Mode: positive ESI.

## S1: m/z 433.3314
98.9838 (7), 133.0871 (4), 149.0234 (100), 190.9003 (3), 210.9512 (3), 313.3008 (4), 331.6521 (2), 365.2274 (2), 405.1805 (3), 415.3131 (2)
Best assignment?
C27H45O4+; most likely C27H44O4 as [M+H]+. No structure assigned. Class: Benzene and substituted derivatives. A better scan would help confirm this. It comes off at 14.9 min.
Peaks: m/z 149.0234 C8H5O3+

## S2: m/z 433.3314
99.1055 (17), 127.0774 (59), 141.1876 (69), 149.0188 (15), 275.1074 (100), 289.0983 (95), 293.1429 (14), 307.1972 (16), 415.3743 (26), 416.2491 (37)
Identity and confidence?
Best ion formula, uncertain: C27H45O4+. A better scan would help confirm this. Much of the strong signal is not assigned to this ion. It comes off at 14.9 min.

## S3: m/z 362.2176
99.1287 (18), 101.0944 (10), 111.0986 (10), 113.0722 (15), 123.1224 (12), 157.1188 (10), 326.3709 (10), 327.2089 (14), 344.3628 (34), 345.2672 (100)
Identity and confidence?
Best ion formula, uncertain: C17H32NO7+. A better scan would help confirm this. It comes off at 15.0 min.

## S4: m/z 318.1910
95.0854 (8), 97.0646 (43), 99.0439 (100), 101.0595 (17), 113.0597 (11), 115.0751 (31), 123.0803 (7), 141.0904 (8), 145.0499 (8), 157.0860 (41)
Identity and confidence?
C15H28NO6+; most likely C15H24O6 as [M+NH4]+. No structure assigned. It comes off at 15.0 min.
Peaks: m/z 95.0854 C7H11+ | m/z 97.0646 C6H9O+ | m/z 99.0439 C5H7O2+ | m/z 101.0595 C5H9O2+ | m/z 113.0597 C6H9O2+ | m/z 115.0751 C6H11O2+ | m/z 123.0803 C8H11O+ | m/z 141.0904 C8H13O2+ | m/z 145.0499 C6H9O4+ | m/z 157.0860 C8H13O3+
Ranked candidates for C15H24O6 [M+NH4]+: CC=COC1C(C2COC(C)(C)O2)OC2OC(C)(C)OC21 0.11 | something else 0.89

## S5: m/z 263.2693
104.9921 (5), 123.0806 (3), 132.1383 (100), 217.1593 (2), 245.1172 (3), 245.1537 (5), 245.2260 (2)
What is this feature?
Best ion formula, uncertain: C14H35N2O2+. It comes off at 15.1 min.
Peaks: m/z 132.1383 C7H18NO+

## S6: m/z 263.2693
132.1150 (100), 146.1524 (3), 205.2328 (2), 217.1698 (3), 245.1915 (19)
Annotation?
Best ion formula, uncertain: C14H35N2O2+. A better scan would help confirm this. It comes off at 15.1 min.

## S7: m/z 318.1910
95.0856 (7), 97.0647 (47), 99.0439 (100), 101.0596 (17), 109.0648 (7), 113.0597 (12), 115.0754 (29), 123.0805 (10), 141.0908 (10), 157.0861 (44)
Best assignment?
C15H28NO6+; most likely C15H24O6 as [M+NH4]+. No structure assigned. It comes off at 15.2 min.
Peaks: m/z 95.0856 C7H11+ | m/z 97.0647 C6H9O+ | m/z 99.0439 C5H7O2+ | m/z 101.0596 C5H9O2+ | m/z 109.0648 C7H9O+ | m/z 113.0597 C6H9O2+ | m/z 115.0754 C6H11O2+ | m/z 123.0805 C8H11O+ | m/z 141.0908 C8H13O2+ | m/z 157.0861 C8H13O3+
Ranked candidates for C15H24O6 [M+NH4]+: CC=COC1C(C2COC(C)(C)O2)OC2OC(C)(C)OC21 0.11 | something else 0.89

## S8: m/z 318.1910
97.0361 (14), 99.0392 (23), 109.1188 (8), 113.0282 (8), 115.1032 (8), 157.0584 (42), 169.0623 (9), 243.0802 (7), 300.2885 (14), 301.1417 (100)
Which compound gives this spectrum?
The ion is C15H28NO6+. A better scan would help confirm this. Much of the strong signal is not assigned to this ion. It comes off at 15.2 min.

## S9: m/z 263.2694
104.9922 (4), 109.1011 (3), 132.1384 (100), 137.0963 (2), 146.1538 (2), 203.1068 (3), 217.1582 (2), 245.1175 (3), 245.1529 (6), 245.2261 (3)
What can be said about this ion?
Best ion formula, uncertain: C14H35N2O2+. It comes off at 15.2 min.
Peaks: m/z 132.1384 C7H18NO+

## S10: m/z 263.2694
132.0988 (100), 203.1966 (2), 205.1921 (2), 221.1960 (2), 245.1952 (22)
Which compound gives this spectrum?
Best ion formula, uncertain: C14H35N2O2+. A better scan would help confirm this. Much of the strong signal is not assigned to this ion. It comes off at 15.3 min.

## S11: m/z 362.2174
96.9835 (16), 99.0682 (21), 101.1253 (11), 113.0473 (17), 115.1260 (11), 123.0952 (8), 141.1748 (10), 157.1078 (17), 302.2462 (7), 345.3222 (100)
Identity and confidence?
The ion is C17H32NO7+. A better scan would help confirm this. It comes off at 15.3 min.

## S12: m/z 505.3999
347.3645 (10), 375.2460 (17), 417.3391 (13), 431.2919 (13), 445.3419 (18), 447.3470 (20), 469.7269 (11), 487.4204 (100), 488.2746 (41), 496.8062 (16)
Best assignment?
Best ion formula, uncertain: C30H53N2O4+. A better scan would help confirm this. It comes off at 15.4 min.

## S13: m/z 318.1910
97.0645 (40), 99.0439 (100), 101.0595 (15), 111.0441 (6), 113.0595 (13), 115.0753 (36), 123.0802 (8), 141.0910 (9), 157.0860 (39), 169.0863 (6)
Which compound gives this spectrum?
C15H28NO6+; most likely C15H24O6 as [M+NH4]+. No structure assigned. It comes off at 15.4 min.
Peaks: m/z 97.0645 C6H9O+ | m/z 99.0439 C5H7O2+ | m/z 101.0595 C5H9O2+ | m/z 111.0441 C6H7O2+ | m/z 113.0595 C6H9O2+ | m/z 115.0753 C6H11O2+ | m/z 123.0802 C8H11O+ | m/z 141.0910 C8H13O2+ | m/z 157.0860 C8H13O3+ | m/z 169.0863 C9H13O3+
Ranked candidates for C15H24O6 [M+NH4]+: CC=COC1C(C2COC(C)(C)O2)OC2OC(C)(C)OC21 0.11 | something else 0.89

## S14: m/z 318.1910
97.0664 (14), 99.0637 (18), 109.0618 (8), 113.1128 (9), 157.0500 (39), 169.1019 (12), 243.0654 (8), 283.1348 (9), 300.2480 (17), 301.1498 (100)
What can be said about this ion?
The ion is C15H28NO6+. A better scan would help confirm this. It comes off at 15.4 min.

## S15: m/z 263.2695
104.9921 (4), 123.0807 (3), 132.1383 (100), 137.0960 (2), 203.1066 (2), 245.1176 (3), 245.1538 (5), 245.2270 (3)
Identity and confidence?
Best ion formula, uncertain: C14H35N2O2+. It comes off at 15.4 min.
Peaks: m/z 132.1383 C7H18NO+

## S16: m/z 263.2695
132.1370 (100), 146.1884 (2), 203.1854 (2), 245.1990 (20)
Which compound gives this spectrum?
Best ion formula, uncertain: C14H35N2O2+. A better scan would help confirm this. It comes off at 15.5 min.

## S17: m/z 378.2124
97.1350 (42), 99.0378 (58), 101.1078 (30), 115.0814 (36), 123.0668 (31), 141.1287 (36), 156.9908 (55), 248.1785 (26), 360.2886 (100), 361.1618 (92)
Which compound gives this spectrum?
Low-mass fragments fit 123.0668 C5H7N4+, 101.1078 C5H13N2+. Formula: undetermined. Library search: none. It comes off at 15.5 min.

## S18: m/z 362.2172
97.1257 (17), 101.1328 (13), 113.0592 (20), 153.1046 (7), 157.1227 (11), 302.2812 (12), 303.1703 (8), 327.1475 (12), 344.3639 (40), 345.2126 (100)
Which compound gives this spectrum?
The ion is C17H32NO7+. A better scan would help confirm this. It comes off at 15.5 min.

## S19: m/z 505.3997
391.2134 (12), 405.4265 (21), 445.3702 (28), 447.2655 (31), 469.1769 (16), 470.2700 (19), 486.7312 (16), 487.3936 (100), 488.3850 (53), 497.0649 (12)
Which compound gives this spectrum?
Best ion formula, uncertain: C30H53N2O4+. A better scan would help confirm this. It comes off at 15.6 min.

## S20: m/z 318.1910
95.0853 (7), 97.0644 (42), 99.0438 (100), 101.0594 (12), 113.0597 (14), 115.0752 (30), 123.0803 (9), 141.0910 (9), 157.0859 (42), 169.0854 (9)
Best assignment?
C15H28NO6+; most likely C15H24O6 as [M+NH4]+. No structure assigned. It comes off at 15.6 min.
Peaks: m/z 95.0853 C7H11+ | m/z 97.0644 C6H9O+ | m/z 99.0438 C5H7O2+ | m/z 101.0594 C5H9O2+ | m/z 113.0597 C6H9O2+ | m/z 115.0752 C6H11O2+ | m/z 123.0803 C8H11O+ | m/z 141.0910 C8H13O2+ | m/z 157.0859 C8H13O3+ | m/z 169.0854 C9H13O3+
Ranked candidates for C15H24O6 [M+NH4]+: CC=COC1C(C2COC(C)(C)O2)OC2OC(C)(C)OC21 0.11 | something else 0.89

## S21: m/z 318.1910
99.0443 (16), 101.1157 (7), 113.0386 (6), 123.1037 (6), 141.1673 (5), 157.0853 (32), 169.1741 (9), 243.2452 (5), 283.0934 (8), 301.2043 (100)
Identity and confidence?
The ion is C15H28NO6+. A better scan would help confirm this. It comes off at 15.6 min.

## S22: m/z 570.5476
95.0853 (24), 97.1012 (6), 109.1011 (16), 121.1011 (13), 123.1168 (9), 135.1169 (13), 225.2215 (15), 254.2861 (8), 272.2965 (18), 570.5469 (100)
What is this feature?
Low-mass fragments fit 135.1169 C10H15+, 123.1168 C9H15+, 121.1011 C9H13+, 109.1011 C8H13+, 97.1012 C7H13+, 95.0853 C7H11+. Formula: undetermined. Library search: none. It comes off at 15.6 min.

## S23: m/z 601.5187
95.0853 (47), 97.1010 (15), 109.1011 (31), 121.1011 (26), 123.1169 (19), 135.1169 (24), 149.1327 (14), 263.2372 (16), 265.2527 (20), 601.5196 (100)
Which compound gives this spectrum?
C39H69O4+; most likely C39H70O5 as [M+H-H2O]+. No structure assigned. It comes off at 15.6 min.
Peaks: m/z 95.0853 C7H11+ | m/z 97.1010 C7H13+ | m/z 109.1011 C8H13+ | m/z 121.1011 C9H13+ | m/z 123.1169 C9H15+ | m/z 135.1169 C10H15+ | m/z 149.1327 C11H17+ | m/z 263.2372 C18H31O+ | m/z 265.2527 C18H33O+ | m/z 601.5196 precursor

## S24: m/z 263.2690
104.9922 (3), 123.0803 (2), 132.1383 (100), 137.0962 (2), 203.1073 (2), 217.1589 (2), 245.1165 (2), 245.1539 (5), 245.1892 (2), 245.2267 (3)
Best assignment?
Best ion formula, uncertain: C14H35N2O2+. It comes off at 15.6 min.
Peaks: m/z 132.1383 C7H18NO+

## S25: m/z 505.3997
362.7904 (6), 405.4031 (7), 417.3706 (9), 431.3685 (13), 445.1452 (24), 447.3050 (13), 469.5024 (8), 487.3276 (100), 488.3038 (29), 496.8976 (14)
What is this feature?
Best ion formula, uncertain: C30H53N2O4+. A better scan would help confirm this. It comes off at 15.7 min.

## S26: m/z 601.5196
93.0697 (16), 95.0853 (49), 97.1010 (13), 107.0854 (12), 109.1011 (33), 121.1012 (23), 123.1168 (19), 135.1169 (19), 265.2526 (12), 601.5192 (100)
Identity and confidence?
C39H69O4+; most likely C39H70O5 as [M+H-H2O]+. No structure assigned. It comes off at 15.8 min.
Peaks: m/z 93.0697 C7H9+ | m/z 95.0853 C7H11+ | m/z 97.1010 C7H13+ | m/z 107.0854 C8H11+ | m/z 109.1011 C8H13+ | m/z 121.1012 C9H13+ | m/z 123.1168 C9H15+ | m/z 135.1169 C10H15+ | m/z 265.2526 C18H33O+ | m/z 601.5192 precursor

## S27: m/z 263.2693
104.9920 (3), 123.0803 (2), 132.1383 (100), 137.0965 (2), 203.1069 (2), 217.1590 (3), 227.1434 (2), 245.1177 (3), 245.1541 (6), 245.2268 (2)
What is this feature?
Best ion formula, uncertain: C14H35N2O2+. It comes off at 15.8 min.
Peaks: m/z 132.1383 C7H18NO+

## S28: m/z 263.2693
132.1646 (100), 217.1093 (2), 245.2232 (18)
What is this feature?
Best ion formula, uncertain: C14H35N2O2+. A better scan would help confirm this. Much of the strong signal is not assigned to this ion. It comes off at 15.8 min.

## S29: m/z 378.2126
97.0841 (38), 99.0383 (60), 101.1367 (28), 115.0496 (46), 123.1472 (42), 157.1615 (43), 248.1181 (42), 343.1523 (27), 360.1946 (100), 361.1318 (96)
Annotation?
Low-mass fragments fit 115.0496 C4H7N2O2+. Formula: undetermined. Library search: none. It comes off at 15.9 min.

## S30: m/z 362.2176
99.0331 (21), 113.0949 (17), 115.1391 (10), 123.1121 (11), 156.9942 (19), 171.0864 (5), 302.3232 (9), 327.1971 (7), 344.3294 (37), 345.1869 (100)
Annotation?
Best ion formula, uncertain: C17H32NO7+. A better scan would help confirm this. It comes off at 15.9 min.

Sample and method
Acquired on: LTQ Velos ETD
Study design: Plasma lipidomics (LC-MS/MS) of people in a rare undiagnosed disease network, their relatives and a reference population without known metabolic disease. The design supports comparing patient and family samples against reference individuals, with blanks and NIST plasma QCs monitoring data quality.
Method: LC-MS/MS lipidomics positive mode
Run type: pooled QC
Data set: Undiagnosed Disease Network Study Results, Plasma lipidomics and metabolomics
